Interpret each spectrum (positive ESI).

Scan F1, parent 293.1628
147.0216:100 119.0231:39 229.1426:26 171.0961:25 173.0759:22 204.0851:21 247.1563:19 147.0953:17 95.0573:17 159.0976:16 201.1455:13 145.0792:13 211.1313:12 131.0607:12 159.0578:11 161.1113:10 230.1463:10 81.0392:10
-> Neutral losses: CH2O2 to 247.1563. Fragments with one fitting formula: 131.0607 C8H7N2+. No confident formula. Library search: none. It comes off at 3.6 min.

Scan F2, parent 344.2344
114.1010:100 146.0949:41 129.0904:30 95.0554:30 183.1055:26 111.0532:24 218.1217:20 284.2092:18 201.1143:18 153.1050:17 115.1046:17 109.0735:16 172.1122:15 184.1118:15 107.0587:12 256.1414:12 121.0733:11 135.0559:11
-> Fragments with one fitting formula: 172.1122 C12H14N+. No confident formula. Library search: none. It comes off at 3.6 min.

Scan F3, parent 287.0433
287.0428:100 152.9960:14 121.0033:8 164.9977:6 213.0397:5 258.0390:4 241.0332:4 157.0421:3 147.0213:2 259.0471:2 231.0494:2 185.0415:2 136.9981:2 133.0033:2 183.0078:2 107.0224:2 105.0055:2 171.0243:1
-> Neutral losses: CO to 259.0471. No confident formula. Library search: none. It comes off at 3.7 min.

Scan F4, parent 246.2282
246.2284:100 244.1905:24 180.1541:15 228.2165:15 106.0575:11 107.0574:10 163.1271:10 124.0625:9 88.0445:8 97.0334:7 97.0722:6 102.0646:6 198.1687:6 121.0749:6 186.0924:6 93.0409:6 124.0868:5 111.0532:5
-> Neutral losses: H2O to 228.2165. No confident formula. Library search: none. It comes off at 3.8 min.

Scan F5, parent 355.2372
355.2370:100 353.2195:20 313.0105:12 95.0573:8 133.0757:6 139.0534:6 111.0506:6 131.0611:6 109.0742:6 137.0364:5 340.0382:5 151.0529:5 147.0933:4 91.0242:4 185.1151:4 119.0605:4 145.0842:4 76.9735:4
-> Fragments with one fitting formula: 133.0757 C8H9N2+, 119.0605 C7H7N2+. No confident formula. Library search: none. It comes off at 3.8 min.

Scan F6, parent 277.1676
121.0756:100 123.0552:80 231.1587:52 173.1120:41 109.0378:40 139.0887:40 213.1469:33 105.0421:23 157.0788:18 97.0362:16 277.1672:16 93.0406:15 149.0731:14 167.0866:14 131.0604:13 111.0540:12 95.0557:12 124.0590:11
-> Fragments with one fitting formula: 131.0604 C8H7N2+, 123.0552 C6H7N2O+, 121.0756 C7H9N2+. No confident formula. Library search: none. It comes off at 4.0 min.

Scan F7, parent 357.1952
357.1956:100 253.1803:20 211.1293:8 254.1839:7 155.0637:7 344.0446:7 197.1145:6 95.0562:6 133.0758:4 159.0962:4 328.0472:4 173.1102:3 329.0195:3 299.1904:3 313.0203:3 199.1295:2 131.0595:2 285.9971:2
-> Fragments with one fitting formula: 133.0758 C8H9N2+. No confident formula. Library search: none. It comes off at 4.3 min.

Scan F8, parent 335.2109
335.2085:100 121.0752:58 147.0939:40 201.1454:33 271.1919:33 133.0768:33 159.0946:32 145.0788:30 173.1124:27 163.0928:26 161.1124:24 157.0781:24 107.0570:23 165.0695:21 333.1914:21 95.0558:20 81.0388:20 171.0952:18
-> No confident formula. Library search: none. It comes off at 4.4 min.

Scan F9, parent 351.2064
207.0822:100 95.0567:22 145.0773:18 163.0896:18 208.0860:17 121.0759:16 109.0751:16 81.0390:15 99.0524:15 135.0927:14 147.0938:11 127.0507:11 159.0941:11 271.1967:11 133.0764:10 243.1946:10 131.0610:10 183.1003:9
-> Tentative composition C22H27N2O2+. This scan alone may not settle the call. It comes off at 4.4 min.

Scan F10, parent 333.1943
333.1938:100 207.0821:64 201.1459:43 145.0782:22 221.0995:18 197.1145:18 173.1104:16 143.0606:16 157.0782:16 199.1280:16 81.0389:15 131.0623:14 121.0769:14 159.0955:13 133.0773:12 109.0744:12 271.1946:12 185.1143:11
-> Fragments with one fitting formula: 143.0606 C9H7N2+. No confident formula. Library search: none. It comes off at 4.5 min.

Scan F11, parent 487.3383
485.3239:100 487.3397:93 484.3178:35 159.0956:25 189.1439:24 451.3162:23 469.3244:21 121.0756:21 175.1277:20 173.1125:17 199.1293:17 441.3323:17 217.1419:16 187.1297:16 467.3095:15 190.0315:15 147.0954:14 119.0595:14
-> Neutral losses: 2 H2O to 451.3162, CH2O2 to 441.3323. Fragments with one fitting formula: 121.0756 C7H9N2+. No confident formula. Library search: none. It comes off at 4.6 min.

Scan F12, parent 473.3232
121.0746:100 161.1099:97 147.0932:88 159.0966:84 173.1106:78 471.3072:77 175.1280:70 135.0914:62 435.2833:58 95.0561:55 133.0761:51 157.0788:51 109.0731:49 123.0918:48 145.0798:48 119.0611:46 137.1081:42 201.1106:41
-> Fragments with one fitting formula: 135.0914 C8H11N2+, 133.0761 C8H9N2+, 123.0918 C7H11N2+. No confident formula. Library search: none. It comes off at 4.7 min.

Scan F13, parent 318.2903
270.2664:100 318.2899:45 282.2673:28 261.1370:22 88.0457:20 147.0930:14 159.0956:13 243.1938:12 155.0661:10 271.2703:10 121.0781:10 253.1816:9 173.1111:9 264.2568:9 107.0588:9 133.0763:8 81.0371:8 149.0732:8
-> Fragments with one fitting formula: 133.0763 C8H9N2+. No confident formula. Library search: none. It comes off at 4.7 min.

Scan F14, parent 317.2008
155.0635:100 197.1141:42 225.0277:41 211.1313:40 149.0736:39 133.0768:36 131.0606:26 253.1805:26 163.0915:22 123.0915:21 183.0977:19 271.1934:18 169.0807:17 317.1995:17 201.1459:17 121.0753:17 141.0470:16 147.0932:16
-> Fragments with one fitting formula: 131.0606 C8H7N2+, 123.0915 C7H11N2+. No confident formula. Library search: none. It comes off at 4.8 min.

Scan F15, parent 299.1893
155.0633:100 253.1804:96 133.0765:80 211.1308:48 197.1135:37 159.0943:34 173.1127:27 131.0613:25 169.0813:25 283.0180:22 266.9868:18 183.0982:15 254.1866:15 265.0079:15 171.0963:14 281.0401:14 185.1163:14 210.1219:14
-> No confident formula. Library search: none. It comes off at 4.8 min.

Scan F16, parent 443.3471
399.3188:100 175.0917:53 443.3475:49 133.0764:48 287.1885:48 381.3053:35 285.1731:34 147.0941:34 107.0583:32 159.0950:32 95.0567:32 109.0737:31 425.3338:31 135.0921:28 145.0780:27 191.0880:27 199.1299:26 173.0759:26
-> Fragments with one fitting formula: 135.0921 C8H11N2+, 133.0764 C8H9N2+. No confident formula. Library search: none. It comes off at 4.8 min.

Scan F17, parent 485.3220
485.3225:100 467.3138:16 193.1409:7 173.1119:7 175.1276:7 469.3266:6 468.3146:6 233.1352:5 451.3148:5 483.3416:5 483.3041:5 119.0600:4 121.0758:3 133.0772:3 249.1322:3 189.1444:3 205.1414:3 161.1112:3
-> Fragments with one fitting formula: 121.0758 C7H9N2+, 119.0600 C7H7N2+. No confident formula. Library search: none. It comes off at 4.9 min.

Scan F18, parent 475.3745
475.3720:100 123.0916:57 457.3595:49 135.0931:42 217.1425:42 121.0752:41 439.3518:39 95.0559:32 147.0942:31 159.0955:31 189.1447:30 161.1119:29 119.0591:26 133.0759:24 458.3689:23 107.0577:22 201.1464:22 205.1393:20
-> Neutral losses: 2 H2O to 439.3518. Fragments with one fitting formula: 133.0759 C8H9N2+, 123.0916 C7H11N2+. No confident formula. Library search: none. It comes off at 4.9 min.

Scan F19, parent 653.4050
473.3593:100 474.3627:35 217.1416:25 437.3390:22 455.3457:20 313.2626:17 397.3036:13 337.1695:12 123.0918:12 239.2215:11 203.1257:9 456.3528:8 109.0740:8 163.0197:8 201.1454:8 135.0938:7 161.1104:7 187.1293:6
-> Fragments with one fitting formula: 123.0918 C7H11N2+. No confident formula. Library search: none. It comes off at 4.9 min.

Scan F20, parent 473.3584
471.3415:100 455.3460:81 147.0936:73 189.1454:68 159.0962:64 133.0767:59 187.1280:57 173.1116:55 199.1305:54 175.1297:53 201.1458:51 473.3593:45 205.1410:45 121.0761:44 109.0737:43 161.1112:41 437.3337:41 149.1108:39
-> Neutral losses: H2O to 455.3460. Fragments with one fitting formula: 121.0761 C7H9N2+. No confident formula. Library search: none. It comes off at 5.0 min.

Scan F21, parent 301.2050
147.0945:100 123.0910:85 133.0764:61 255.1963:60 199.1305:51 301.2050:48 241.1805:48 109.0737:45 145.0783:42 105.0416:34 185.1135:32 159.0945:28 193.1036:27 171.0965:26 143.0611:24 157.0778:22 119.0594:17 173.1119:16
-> No confident formula. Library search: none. It comes off at 5.0 min.

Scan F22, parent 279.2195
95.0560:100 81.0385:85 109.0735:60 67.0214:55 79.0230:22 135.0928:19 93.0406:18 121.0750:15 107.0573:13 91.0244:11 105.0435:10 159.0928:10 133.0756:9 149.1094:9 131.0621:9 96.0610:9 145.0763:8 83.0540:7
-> Fragments with one fitting formula: 133.0756 C8H9N2+. No confident formula. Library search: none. It comes off at 5.1 min.

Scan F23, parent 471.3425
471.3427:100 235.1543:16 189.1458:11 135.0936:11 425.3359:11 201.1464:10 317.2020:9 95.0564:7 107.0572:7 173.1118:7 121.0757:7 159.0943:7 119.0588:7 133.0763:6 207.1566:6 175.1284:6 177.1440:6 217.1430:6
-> Neutral losses: CH2O2 to 425.3359. Fragments with one fitting formula: 133.0763 C8H9N2+, 121.0757 C7H9N2+. No confident formula. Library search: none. It comes off at 5.1 min.

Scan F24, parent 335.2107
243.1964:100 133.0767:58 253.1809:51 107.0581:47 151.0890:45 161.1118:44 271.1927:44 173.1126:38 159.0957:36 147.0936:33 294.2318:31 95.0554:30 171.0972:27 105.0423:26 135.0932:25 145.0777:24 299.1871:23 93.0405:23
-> No confident formula. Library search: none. It comes off at 5.1 min.

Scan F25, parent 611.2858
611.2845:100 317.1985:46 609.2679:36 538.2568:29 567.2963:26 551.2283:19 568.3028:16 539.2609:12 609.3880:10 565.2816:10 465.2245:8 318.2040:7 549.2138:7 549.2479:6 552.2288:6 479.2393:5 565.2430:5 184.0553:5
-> Neutral losses: C2H6O to 565.2430. No confident formula. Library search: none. It comes off at 5.3 min.

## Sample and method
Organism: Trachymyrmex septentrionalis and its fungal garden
MS platform: impact HD
This injection: chamber: top; material: fungus garden; latitude and longitude as deposited: 34.69 N, 78.62 W; extract: dichloromethane:methanol 2:1
Project: Trachymyrmex septentrionalis fungus gardens - NJ2017-NC2019
